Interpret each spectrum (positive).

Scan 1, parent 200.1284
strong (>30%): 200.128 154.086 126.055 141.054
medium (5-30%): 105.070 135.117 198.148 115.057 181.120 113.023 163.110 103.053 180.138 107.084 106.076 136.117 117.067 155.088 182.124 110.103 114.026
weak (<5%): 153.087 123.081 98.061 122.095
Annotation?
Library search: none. No confident formula. Mass differences fit C2H6O to 154.086, C3H9N to 141.054. Low-mass fragments fit 135.117 C10H15+, 113.023 C5H5O3+. RT = 2.9 min

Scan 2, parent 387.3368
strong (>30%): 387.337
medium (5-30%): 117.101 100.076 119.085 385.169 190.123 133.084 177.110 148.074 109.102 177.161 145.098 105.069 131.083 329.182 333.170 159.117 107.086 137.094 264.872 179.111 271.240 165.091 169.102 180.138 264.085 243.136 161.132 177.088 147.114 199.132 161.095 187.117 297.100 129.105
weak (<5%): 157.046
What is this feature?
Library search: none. Formula candidates: C25H43N2O+ (43% of fragment height). Low-mass fragments fit 169.102 C13H13+, 161.132 C12H17+, 159.117 C12H15+, 117.101 C5H13N2O+, 109.102 C8H13+, 107.086 C8H11+, 105.069 C8H9+, 100.076 C5H10NO+. RT = 2.9 min

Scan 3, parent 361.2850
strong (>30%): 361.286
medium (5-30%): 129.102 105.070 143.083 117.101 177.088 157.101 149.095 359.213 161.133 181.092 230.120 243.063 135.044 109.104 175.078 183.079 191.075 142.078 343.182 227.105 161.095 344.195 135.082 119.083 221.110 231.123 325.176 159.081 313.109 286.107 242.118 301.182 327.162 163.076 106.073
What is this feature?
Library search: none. No confident formula. Low-mass fragments fit 161.133 C12H17+, 157.101 C12H13+, 117.101 C5H13N2O+, 105.070 C8H9+. RT = 2.9 min

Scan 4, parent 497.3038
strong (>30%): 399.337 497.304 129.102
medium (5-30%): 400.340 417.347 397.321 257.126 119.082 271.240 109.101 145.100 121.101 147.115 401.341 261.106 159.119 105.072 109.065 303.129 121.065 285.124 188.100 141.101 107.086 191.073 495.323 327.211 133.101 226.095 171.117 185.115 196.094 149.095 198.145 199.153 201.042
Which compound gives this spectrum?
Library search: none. No confident formula. Mass differences fit SO3 to 417.347. Low-mass fragments fit 171.117 C13H15+, 133.101 C10H13+, 121.101 C9H13+, 109.101 C8H13+, 107.086 C8H11+. RT = 2.9 min

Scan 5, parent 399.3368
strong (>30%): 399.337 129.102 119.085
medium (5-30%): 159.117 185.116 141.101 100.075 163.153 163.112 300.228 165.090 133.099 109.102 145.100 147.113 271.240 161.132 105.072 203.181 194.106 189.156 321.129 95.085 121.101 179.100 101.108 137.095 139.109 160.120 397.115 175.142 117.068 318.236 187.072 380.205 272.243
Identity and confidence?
Ion formula probably C26H43N2O+. A better scan would help confirm this. (p = 0.79). RT = 2.9 min.
Annotated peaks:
399.337 = C26H43N2O+ precursor
163.112 = C11H15O+
161.132 = C12H17+
159.117 = C12H15+
145.100 = C11H13+
129.102 = C6H13N2O+
121.101 = C9H13+
119.085 = C9H11+
109.102 = C8H13+
101.108 = C5H13N2+
100.075 = C5H10NO+
95.085 = C7H11+

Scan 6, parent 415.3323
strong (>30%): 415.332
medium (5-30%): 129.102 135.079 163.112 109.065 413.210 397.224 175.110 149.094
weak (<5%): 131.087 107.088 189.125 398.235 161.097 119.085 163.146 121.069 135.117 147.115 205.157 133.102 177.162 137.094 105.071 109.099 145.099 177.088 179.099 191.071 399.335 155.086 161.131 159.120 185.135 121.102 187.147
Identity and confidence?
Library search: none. No confident formula. Low-mass fragments fit 163.112 C11H15O+, 155.086 C12H11+, 135.117 C10H15+, 133.102 C10H13+, 119.085 C9H11+, 109.065 C7H9O+, 105.071 C8H9+. RT = 3.1 min

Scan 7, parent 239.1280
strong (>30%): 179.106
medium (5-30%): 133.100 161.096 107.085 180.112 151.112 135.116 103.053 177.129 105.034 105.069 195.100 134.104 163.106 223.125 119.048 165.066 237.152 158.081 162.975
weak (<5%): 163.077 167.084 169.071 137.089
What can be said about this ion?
Ion C13H19O4+, likely [M+H]+ of C13H18O4; structure open. (p = 0.90). RT = 3.1 min.
Annotated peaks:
179.106 = C11H15O2+ (loss of C2H4O2)
161.096 = C11H13O+ (loss of C2H6O3)
151.112 = C10H15O+ (loss of C3H4O3)
135.116 = C10H15+ (loss of C3H4O4)
133.100 = C10H13+ (loss of C3H6O4)
119.048 = C8H7O+ (loss of C5H12O3)
107.085 = C8H11+ (loss of C5H8O4)
105.069 = C8H9+ (loss of C5H10O4)
105.034 = C7H5O+ (loss of C6H14O3)
Structure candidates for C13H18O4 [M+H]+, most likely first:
CC(=O)OC1CC(C)(C)C2=CC(=O)OC2(C)C1 (in silico) 13%
CC(=O)OC1=CC2C(=O)OC(C)C2C(C)C1C 4%
CC(=O)OC1=CC2C(=O)OC(C)C2(C)CC1C 4%
something else 79%

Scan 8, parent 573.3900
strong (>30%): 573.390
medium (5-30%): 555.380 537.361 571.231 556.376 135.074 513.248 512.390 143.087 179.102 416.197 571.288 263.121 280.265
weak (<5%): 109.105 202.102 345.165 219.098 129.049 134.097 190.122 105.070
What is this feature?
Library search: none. No confident formula. Mass differences fit H2O to 555.380. Low-mass fragments fit 134.097 C9H12N+, 105.070 C8H9+. RT = 3.2 min

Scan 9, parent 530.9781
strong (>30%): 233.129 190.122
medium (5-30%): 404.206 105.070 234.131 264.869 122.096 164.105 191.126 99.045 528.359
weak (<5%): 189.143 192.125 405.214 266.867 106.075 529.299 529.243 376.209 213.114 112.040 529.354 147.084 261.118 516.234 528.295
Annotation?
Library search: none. No confident formula. Low-mass fragments fit 122.096 C8H12N+, 105.070 C8H9+, 99.045 C5H7O2+. RT = 3.6 min

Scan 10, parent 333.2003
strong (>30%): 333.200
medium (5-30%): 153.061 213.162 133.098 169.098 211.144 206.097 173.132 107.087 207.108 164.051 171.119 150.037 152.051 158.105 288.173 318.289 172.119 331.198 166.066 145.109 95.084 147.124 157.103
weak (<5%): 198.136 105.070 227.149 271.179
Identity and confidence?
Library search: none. No confident formula. Low-mass fragments fit 173.132 C13H17+, 147.124 C5H15N4O+, 105.070 C8H9+. RT = 4.1 min

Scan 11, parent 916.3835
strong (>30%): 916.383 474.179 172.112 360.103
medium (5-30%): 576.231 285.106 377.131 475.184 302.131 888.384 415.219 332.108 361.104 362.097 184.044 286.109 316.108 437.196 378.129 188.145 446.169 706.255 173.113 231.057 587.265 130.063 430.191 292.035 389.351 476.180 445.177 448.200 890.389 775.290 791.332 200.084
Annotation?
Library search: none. No confident formula. Mass differences fit CO to 888.384. Low-mass fragments fit 172.112 C12H14N+. RT = 4.1 min

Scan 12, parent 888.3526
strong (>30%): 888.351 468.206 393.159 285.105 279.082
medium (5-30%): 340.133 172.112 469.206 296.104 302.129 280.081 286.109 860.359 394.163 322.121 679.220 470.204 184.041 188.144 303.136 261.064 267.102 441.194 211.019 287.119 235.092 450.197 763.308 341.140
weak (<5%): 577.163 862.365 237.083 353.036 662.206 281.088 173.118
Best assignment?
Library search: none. No confident formula. Mass differences fit CO to 860.359. Low-mass fragments fit 172.112 C12H14N+. RT = 4.2 min

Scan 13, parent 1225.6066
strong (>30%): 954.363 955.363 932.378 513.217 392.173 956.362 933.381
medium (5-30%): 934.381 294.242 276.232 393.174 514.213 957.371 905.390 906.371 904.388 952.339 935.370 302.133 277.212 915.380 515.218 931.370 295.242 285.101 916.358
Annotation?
Ion formula probably C63H85N8O17+. (p = 0.56). RT = 4.5 min.
Annotated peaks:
954.363 = C50H56N3O16+
295.242 = C22H31+
294.242 = C18H32NO2+
276.232 = C18H30NO+

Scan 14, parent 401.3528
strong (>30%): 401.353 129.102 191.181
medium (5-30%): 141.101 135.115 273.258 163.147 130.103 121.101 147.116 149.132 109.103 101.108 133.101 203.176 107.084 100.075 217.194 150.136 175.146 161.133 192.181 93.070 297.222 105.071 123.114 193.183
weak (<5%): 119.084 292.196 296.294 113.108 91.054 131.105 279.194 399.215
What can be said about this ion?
Ion C26H45N2O+, likely [M+H]+ of C26H44N2O; structure open. (p = 0.89). RT = 4.8 min.
Annotated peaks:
401.353 = C26H45N2O+ precursor
296.294 = C19H38NO+ (loss of C7H7N)
273.258 = C20H33+ (loss of C6H12N2O)
217.194 = C16H25+ (loss of C10H20N2O)
191.181 = C14H23+
161.133 = C12H17+
149.132 = C11H17+
147.116 = C11H15+
133.101 = C10H13+
129.102 = C6H13N2O+
121.101 = C9H13+
105.071 = C8H9+
101.108 = C5H13N2+
100.075 = C5H10NO+
93.070 = C7H9+
91.054 = C7H7+

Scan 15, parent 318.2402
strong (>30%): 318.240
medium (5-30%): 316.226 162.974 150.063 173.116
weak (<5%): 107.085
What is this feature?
The ion is C18H33NNaO2+. Another ion of the same compound would help confirm this. RT = 4.9 min

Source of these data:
Organism: Cyanobacteria
Mass spectrometer: maXis
Project: Cyanobacteria Plate 32 33 34
